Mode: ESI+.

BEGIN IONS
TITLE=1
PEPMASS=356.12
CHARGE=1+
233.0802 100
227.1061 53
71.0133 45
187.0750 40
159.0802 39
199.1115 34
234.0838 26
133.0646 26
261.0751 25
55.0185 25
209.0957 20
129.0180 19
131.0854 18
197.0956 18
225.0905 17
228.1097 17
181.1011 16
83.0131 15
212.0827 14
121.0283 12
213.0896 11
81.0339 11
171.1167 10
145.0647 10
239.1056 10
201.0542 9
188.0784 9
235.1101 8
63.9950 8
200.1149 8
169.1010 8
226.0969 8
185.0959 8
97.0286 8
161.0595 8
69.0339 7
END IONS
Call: Reads as calcium adduct ion (CaC15H26NO4S+). Estimated probability 0.52. tR 173 s.

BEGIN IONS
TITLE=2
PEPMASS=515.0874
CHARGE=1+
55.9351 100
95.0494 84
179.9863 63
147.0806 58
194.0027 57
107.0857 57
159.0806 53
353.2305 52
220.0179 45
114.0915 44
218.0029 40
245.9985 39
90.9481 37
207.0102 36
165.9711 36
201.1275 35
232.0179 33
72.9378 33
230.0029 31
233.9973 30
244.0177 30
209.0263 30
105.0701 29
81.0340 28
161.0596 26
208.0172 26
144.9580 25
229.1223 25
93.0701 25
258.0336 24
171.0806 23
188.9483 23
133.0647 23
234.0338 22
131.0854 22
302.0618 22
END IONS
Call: By mass alone: 131.0854 C10H11+, 114.0915 C6H12NO+, 107.0857 C8H11+, 105.0701 C8H9+, 95.0494 C6H7O+, 93.0701 C7H9+, 81.0340 C5H5O+. tR 180 s.

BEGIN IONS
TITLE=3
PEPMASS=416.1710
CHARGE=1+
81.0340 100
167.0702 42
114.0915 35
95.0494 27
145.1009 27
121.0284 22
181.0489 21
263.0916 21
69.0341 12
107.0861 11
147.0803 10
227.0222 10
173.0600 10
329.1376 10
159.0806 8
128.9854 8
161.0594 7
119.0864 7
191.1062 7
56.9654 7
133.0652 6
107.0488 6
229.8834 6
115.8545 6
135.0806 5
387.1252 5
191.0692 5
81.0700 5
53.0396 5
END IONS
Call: By mass alone: 145.1009 C11H13+, 135.0806 C9H11O+, 114.0915 C6H12NO+, 107.0861 C8H11+, 107.0488 C7H7O+, 95.0494 C6H7O+, 81.0340 C5H5O+, 69.0341 C4H5O+. tR 180 s.

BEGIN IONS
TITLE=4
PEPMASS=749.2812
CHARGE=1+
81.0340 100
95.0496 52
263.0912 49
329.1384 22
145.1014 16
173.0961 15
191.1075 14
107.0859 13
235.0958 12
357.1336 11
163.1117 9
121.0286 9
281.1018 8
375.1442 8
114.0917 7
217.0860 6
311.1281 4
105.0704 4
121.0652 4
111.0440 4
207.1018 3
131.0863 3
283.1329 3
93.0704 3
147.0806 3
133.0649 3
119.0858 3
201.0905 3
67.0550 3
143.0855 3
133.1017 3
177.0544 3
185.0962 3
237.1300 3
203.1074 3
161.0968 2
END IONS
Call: By mass alone: 163.1117 C11H15O+, 145.1014 C11H13+, 114.0917 C6H12NO+, 107.0859 C8H11+, 95.0496 C6H7O+, 81.0340 C5H5O+. tR 180 s.

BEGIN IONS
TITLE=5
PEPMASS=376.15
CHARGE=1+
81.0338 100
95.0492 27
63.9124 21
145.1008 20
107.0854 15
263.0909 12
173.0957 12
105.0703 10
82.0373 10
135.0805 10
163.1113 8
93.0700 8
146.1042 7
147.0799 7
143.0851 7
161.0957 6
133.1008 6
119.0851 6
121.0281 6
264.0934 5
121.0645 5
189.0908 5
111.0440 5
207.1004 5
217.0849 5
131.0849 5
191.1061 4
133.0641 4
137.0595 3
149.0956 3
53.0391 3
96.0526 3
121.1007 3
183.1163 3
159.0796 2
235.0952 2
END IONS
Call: By mass alone: 145.1008 C11H13+, 135.0805 C9H11O+, 133.1008 C10H13+, 121.0645 C8H9O+, 121.0281 C7H5O2+, 119.0851 C9H11+, 107.0854 C8H11+, 105.0703 C8H9+, 95.0492 C6H7O+, 93.0700 C7H9+, 81.0338 C5H5O+. tR 186 s.

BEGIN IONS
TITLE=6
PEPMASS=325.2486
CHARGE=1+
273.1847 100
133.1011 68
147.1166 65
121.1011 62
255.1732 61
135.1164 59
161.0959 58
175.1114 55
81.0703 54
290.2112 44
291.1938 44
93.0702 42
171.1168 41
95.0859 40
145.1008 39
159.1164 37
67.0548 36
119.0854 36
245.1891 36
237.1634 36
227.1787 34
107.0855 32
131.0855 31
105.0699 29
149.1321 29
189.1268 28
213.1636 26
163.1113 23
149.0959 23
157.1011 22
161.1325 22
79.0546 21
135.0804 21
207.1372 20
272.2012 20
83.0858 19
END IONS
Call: By mass alone: 161.1325 C12H17+, 149.0959 C10H13O+, 147.1166 C11H15+, 145.1008 C11H13+, 135.1164 C10H15+, 135.0804 C9H11O+, 133.1011 C10H13+, 131.0855 C10H11+, 119.0854 C9H11+, 107.0855 C8H11+, 105.0699 C8H9+, 95.0859 C7H11+, 93.0702 C7H9+, 83.0858 C6H11+, 81.0703 C6H9+, 79.0546 C6H7+, 67.0548 C5H7+. tR 193 s.

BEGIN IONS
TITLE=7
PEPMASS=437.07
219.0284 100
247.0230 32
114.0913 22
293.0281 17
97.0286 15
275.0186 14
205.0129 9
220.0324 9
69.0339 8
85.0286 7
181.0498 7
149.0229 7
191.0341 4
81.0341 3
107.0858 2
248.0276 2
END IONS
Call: By mass alone: 114.0913 C6H12NO+, 97.0286 C5H5O2+, 85.0286 C4H5O2+, 69.0339 C4H5O+. tR 194 s.

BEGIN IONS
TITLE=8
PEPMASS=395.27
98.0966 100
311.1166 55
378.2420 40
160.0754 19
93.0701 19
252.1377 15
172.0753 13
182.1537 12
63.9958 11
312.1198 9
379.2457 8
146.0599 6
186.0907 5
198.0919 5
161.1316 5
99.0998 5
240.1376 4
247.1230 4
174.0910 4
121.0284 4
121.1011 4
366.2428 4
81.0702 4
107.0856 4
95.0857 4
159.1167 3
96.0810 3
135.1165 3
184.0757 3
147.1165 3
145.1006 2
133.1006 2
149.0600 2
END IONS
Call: By mass alone: 98.0966 C6H12N+, 93.0701 C7H9+. tR 206 s.

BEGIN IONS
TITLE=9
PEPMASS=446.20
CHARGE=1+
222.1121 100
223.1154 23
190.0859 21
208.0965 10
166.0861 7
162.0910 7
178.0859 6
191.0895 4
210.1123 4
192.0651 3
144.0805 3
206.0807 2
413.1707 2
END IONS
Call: Ion C23H29N2O7+, likely [M+H]+ of C23H28N2O7; structure open. The selected precursor is its M+1 isotope peak. Estimated probability 0.78. tR 206 s.

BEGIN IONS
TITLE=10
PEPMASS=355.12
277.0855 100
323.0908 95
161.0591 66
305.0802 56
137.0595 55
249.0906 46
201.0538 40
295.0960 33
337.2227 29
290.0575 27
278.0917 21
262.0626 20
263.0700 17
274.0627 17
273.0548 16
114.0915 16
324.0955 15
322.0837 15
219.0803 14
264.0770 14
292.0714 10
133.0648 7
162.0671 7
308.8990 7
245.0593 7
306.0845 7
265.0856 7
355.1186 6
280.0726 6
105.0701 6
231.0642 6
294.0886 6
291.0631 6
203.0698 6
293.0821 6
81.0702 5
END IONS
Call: By mass alone: 114.0915 C6H12NO+, 105.0701 C8H9+, 81.0702 C6H9+. tR 208 s.

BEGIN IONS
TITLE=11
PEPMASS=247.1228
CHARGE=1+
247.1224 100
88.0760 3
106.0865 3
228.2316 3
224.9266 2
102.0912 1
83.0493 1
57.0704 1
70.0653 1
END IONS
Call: By mass alone: 106.0865 C4H12NO2+, 102.0912 C5H12NO+, 88.0760 C4H10NO+, 83.0493 C5H7O+, 70.0653 C4H8N+, 57.0704 C4H9+. tR 211 s.

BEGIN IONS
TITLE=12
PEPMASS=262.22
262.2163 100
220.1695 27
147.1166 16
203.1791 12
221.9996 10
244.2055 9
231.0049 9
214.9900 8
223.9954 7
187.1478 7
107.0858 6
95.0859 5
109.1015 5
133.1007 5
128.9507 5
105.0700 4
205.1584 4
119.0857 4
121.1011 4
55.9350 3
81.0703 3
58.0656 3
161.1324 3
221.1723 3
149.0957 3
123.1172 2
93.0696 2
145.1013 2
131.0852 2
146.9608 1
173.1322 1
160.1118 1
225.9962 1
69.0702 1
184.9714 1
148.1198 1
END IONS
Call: By mass alone: 58.0656 C3H8N+. tR 218 s.

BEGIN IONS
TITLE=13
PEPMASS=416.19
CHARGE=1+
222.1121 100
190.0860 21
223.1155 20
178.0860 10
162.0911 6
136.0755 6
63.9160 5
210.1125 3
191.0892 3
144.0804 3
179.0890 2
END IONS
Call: Best ion formula, uncertain: C22H27N2O6+. The selected precursor is its M+1 isotope peak. Estimated probability 0.74. tR 226 s.

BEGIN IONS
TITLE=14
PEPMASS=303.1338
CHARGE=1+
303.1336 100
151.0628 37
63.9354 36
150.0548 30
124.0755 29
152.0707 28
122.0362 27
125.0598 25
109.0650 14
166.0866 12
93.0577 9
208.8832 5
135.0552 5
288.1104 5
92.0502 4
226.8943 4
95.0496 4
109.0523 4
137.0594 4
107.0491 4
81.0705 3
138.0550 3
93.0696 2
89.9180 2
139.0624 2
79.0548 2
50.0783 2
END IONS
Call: The ion at 152.0707 would be the monomer if this is a proton-bound dimer. By mass alone: 166.0866 C9H12NO2+, 152.0707 C8H10NO2+, 138.0550 C7H8NO2+, 125.0598 C7H9O2+, 124.0755 C7H10NO+, 109.0650 C7H9O+, 107.0491 C7H7O+, 95.0496 C6H7O+, 93.0696 C7H9+, 81.0705 C6H9+, 79.0548 C6H7+. tR 234 s.

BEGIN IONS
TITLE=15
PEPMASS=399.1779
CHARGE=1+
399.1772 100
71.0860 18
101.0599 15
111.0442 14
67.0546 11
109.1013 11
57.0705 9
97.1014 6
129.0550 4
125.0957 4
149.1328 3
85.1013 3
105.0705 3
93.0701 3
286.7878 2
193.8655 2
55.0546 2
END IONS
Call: By mass alone: 149.1328 C11H17+, 129.0550 C6H9O3+, 111.0442 C6H7O2+, 109.1013 C8H13+, 105.0705 C8H9+, 101.0599 C5H9O2+, 97.1014 C7H13+, 93.0701 C7H9+, 85.1013 C6H13+, 71.0860 C5H11+, 67.0546 C5H7+, 57.0705 C4H9+, 55.0546 C4H7+. tR 245 s.

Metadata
Source: Euphorbiaceae
Acquired on: Q-Exactive Plus
Preparation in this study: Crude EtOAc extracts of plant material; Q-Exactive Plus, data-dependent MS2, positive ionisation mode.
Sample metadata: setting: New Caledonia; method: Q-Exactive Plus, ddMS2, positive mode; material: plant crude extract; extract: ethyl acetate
Dataset: New Caledonian Euphorbiaceae part1
MassIVE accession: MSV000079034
